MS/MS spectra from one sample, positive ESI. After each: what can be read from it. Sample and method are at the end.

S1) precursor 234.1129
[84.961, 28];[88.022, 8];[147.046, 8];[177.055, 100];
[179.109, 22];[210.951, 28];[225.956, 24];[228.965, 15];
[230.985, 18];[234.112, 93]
Tentative composition C13H16NO3+. tR 1.5 min.

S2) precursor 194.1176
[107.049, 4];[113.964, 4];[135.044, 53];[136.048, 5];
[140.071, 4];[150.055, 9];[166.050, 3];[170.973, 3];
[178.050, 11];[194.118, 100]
Losses from the precursor: C3H9N to 135.044. C11H16NO2+; most likely C11H15NO2 as [M+H]+. No structure assigned. tR 1.5 min.

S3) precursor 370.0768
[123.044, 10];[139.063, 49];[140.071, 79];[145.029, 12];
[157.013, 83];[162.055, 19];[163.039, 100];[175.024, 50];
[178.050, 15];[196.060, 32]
C15H16NO10+; most likely C15H15NO10 as [M+H]+. No structure assigned. tR 1.5 min.

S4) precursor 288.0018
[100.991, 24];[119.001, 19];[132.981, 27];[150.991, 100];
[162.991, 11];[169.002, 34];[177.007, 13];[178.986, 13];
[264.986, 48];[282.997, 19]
Reads as calcium adduct ion (CaC9H9N2O5Na+). tR 1.5 min.

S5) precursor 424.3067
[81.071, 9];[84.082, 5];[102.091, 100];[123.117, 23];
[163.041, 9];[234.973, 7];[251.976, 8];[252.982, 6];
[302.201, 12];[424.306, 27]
C24H42NO5+; most likely C24H41NO5 as [M+H]+. No structure assigned. tR 1.5 min.

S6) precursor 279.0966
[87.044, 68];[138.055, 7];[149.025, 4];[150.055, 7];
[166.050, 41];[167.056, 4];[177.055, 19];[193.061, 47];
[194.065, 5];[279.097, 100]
Losses from the precursor: C5H7NO3 to 150.055. Small ions: 87.044 C4H7O2+. Tentative formulas, best first: C13H15N2O5+ (score 0.29, explains 68%). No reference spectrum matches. tR 1.6 min.

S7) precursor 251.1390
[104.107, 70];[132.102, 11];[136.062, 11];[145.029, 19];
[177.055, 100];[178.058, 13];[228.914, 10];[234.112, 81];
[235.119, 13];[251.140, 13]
Losses from the precursor: NH3 to 234.112. [M+H]+ of C13H18N2O3; best candidate, uncertain: COc1cc(C=CC(=O)NCCCN)ccc1O. Class: Cinnamic acids and derivatives. tR 1.6 min.
Candidates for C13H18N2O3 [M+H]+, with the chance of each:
COc1cc(C=CC(=O)NCCCN)ccc1O (52%)
COc1ccc(C=CC(=O)NCCCN)cc1O (in silico) (5%)
other (43%)

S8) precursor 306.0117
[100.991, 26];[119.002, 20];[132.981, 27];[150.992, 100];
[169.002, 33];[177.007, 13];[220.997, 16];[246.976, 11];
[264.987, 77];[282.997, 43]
Reads as iron adduct ion (FeC6H15N2O7Na+). tR 1.6 min.

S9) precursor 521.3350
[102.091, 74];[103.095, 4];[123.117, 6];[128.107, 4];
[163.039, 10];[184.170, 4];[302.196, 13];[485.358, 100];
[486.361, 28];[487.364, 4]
Losses from the precursor: HCl to 485.358. No confident formula. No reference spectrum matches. tR 1.6 min.

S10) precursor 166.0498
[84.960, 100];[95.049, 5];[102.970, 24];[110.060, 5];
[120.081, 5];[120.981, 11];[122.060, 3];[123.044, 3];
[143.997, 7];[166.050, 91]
Reads as calcium adduct ion (CaC2H12N3O3+). tR 1.6 min.

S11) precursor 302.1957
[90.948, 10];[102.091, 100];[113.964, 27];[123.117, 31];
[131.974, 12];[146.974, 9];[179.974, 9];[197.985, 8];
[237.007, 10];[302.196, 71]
Tentative composition C15H28NO5+. tR 1.6 min.

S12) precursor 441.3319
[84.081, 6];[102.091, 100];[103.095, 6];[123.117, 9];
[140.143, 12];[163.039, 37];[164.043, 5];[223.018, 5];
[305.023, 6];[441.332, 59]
C24H45N2O5+; most likely C24H44N2O5 as [M+H]+. No structure assigned. tR 1.6 min.
Candidates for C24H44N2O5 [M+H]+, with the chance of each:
CC1(C)CC(OC(=O)CCC(=O)OC2CC(C)(C)N(CCO)C(C)(C)C2)CC(C)(C)N1 (in silico) (16%)
other (84%)

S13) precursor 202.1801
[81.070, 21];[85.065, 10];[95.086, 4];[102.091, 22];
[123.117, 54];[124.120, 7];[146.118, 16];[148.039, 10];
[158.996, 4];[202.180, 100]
Losses from the precursor: C4H8 to 146.118. Likely 4-Hydroxy-1-(2-hydroxyethyl)-2,2,6,6-tetramethylpiperidine, CC1(C)CC(O)CC(C)(C)N1CCO (C11H23NO2, [M+H]+). tR 1.6 min.
Candidates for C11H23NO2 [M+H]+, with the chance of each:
4-Hydroxy-1-(2-hydroxyethyl)-2,2,6,6-tetramethylpiperidine, CC1(C)CC(O)CC(C)(C)N1CCO (77%)
1-(1-hydroxyethyl)-2,2,6,6-tetramethylpiperidin-4-ol, CC(O)N1C(C)(C)CC(O)CC1(C)C (5%)
other (18%)

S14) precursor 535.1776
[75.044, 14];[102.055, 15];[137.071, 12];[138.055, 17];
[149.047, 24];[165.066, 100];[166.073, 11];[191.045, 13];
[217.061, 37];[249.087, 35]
Tentative composition C21H31N2O14+. Another ion of the same compound would help confirm this. tR 1.6 min.

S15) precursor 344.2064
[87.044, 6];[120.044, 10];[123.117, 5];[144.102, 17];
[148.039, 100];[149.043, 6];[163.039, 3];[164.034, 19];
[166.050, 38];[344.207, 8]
Small ions: 87.044 C4H7O2+. No confident formula. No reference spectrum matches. tR 1.7 min.

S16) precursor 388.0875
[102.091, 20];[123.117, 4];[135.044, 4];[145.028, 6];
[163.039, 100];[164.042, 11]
C15H18NO11+; most likely C15H14O11 as [M+NH4]+. No structure assigned. tR 1.7 min.
Candidates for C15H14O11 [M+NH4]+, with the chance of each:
2-O-Caffeoylhydroxycitric acid, O=C(O)CC(O)(C(=O)O)C(OC(=O)C=Cc1ccc(O)c(O)c1)C(=O)O (12%)
other (88%)

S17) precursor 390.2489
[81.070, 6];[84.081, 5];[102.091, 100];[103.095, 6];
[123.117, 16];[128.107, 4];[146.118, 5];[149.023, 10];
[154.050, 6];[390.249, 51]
Tentative composition C19H36NO7+. tR 1.7 min.

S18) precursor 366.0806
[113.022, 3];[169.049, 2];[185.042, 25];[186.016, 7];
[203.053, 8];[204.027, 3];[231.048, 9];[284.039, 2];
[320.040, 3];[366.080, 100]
Losses from the precursor: C2H6O to 320.040, C6H10O5 to 204.027, C6H12O6 to 186.016. [M+Na]+ of C14H17NO9; a weak lead is DIBOA + O-Hex, O=C1C(OC2OC(CO)C(O)C(O)C2O)Oc2ccccc2N1O or something close to it. tR 1.7 min.
Candidates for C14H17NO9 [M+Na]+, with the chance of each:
DIBOA + O-Hex, O=C1C(OC2OC(CO)C(O)C(O)C2O)Oc2ccccc2N1O (27%)
O=C1C(O)Oc2ccccc2N1OC1OC(CO)C(O)C(O)C1O (5%)
O=C1C(OC2OC(CO)C(O)C(O)C2O)c2ccccc2ON1O (4%)
O=C1C(OC2C(CO)OC(O)C(O)C2O)Oc2ccccc2N1O (4%)
other (60%)

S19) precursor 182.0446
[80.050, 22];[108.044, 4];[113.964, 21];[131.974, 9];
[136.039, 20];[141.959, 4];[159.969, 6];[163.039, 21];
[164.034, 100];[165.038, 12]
Losses from the precursor: H2O to 164.034, CH2O2 to 136.039. [M+H]+ of C8H7NO4; probably DIBOA, O=C1C(O)Oc2ccccc2N1O or a near isomer. tR 1.7 min.
Candidates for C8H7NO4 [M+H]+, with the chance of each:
DIBOA, O=C1C(O)Oc2ccccc2N1O (37%)
O=C1Nc2ccc(O)cc2OC1O (4%)
other (59%)

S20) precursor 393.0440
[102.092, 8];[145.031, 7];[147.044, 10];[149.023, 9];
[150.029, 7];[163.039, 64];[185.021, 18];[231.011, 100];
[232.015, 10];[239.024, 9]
[M+Na]+ of C15H14O11; best candidate, uncertain: 2-O-Caffeoylhydroxycitric acid, O=C(O)CC(O)(C(=O)O)C(OC(=O)C=Cc1ccc(O)c(O)c1)C(=O)O. tR 1.7 min.
Candidates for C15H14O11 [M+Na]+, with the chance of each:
2-O-Caffeoylhydroxycitric acid, O=C(O)CC(O)(C(=O)O)C(OC(=O)C=Cc1ccc(O)c(O)c1)C(=O)O (57%)
other (43%)

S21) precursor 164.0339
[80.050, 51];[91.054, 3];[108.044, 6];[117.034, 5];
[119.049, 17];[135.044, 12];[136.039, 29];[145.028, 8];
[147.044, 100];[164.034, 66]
Losses from the precursor: CO to 136.039. Tentative composition C8H6NO3+. tR 1.7 min.

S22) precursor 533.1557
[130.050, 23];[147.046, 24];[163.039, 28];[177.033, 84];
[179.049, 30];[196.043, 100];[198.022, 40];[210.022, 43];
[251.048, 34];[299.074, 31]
C20H29N4O11S+; most likely C20H28N4O11S as [M+H]+. No structure assigned. Class: Carboxylic acids and derivatives. tR 1.7 min.

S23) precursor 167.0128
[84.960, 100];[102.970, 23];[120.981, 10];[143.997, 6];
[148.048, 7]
Reads as calcium adduct ion (CaC5H7N2O2+). tR 1.7 min.

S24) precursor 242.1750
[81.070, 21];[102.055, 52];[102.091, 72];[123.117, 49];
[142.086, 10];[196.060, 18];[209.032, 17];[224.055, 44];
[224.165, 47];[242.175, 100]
Losses from the precursor: H2O to 224.165. C13H24NO3+; most likely C13H23NO3 as [M+H]+. No structure assigned. tR 1.7 min.

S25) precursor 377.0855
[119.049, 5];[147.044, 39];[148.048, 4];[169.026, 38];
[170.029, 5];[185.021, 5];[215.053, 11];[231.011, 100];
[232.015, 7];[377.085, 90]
[M+Na]+ of C16H18O9; best candidate, uncertain: Chlorogenic Acid, O=C(C=Cc1ccc(O)c(O)c1)OC1CC(O)(C(=O)O)CC(O)C1O. Class: Organooxygen compounds. tR 1.7 min.
Candidates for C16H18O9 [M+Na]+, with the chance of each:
Chlorogenic Acid, O=C(C=Cc1ccc(O)c(O)c1)OC1CC(O)(C(=O)O)CC(O)C1O (61%)
Cryptochlorogenic acid, O=C(C=Cc1ccc(O)c(O)c1)OC1C(O)CC(O)(C(=O)O)CC1O (9%)
1-Caffeoylquinic acid, O=C(C=Cc1ccc(O)c(O)c1)OC1(C(=O)O)CC(O)C(O)C(O)C1 (3%)
other (27%)

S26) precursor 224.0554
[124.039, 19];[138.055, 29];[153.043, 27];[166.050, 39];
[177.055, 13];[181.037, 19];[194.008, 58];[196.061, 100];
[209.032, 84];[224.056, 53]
Losses from the precursor: CO to 196.061, C3H2O3 to 138.055. C10H10NO5+; most likely C10H9NO5 as [M+H]+. No structure assigned. tR 1.8 min.

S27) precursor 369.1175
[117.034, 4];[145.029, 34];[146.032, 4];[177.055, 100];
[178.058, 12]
[M+H]+ of C17H20O9; best candidate, uncertain: 3-O-Feruloylquinic acid, COc1cc(C=CC(=O)OC2CC(O)(C(=O)O)CC(O)C2O)ccc1O. Class: Organooxygen compounds. tR 1.8 min.
Candidates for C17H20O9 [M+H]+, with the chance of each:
3-O-Feruloylquinic acid, COc1cc(C=CC(=O)OC2CC(O)(C(=O)O)CC(O)C2O)ccc1O (68%)
COc1ccc(C=CC(=O)OC2CC(O)(C(=O)O)CC(O)C2O)cc1O (8%)
4-Feruloylquinic acid, COc1cc(C=CC(=O)OC2C(O)CC(O)(C(=O)O)CC2O)ccc1O (4%)
other (20%)

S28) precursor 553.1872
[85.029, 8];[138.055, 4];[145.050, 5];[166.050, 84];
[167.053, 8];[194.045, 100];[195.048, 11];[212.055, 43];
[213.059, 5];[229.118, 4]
[M+NH4]+ of C21H29NO15; a weak lead is DIBOA dihexose, COc1ccc2c(c1)OC(OC1OC(CO)C(O)C(OC3OC(CO)C(O)C(O)C3O)C1O)C(=O)N2O or something close to it. Class: Benzoxazines. tR 1.8 min.
Candidates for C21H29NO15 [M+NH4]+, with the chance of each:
DIBOA dihexose, COc1ccc2c(c1)OC(OC1OC(CO)C(O)C(OC3OC(CO)C(O)C(O)C3O)C1O)C(=O)N2O (26%)
COc1ccc2c(c1)OC(OC1OC(CO)C(O)C(O)C1O)C(=O)N2OC1OC(CO)C(O)C(O)C1O (13%)
COc1ccc2c(c1)OC(OC1OC(COC3OC(CO)C(O)C(O)C3O)C(O)C(O)C1O)C(=O)N2O (in silico) (5%)
COc1ccc2c(c1)OC(OC1OC(CO)C(OC3OC(CO)C(O)C(O)C3O)C(O)C1O)C(=O)N2O (in silico) (3%)
DIMBOA + O-Hex-Hex, COc1ccc2c(c1)OC(OC1OC(CO)C(O)C(O)C1OC1OC(CO)C(O)C(O)C1O)C(=O)N2O (in silico) (3%)
other (50%)

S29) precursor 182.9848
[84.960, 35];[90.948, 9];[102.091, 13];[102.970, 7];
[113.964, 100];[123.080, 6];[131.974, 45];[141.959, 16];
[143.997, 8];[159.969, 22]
Likely inorganic or metal-containing ion. tR 1.8 min.

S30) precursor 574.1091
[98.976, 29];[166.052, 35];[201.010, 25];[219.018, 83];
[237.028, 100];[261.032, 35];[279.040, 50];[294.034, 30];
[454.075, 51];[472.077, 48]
No confident formula. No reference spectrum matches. tR 1.8 min.

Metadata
Sample origin: Zea mays
Instrument: Q-Exactive
Preparation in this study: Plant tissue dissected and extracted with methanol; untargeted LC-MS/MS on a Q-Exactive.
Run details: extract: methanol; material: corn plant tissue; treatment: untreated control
Dataset: Corn-Bacillus Interaction V
